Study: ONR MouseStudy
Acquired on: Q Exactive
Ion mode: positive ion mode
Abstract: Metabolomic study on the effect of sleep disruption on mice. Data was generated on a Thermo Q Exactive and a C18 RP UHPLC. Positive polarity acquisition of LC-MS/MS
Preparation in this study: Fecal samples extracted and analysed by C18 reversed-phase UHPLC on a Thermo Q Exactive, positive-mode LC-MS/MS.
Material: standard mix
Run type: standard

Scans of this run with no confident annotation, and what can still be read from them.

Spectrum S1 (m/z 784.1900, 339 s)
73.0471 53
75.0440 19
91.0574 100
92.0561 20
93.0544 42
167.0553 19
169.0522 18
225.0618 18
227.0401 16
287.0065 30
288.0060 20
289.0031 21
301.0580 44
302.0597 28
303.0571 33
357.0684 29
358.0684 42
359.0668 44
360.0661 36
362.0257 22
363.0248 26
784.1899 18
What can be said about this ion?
Unknown.

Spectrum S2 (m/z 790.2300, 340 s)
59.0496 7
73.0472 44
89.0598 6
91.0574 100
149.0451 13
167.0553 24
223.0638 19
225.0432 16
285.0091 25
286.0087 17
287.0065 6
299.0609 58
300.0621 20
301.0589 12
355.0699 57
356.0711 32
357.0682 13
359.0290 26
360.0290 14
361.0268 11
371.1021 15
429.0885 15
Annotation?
Reads as siloxane background ion.

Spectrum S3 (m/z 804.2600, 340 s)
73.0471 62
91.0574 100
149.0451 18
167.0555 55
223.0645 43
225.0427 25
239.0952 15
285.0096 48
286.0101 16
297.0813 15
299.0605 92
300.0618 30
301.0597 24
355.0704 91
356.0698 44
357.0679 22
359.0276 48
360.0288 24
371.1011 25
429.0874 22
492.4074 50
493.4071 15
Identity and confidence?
Reads as siloxane background ion.
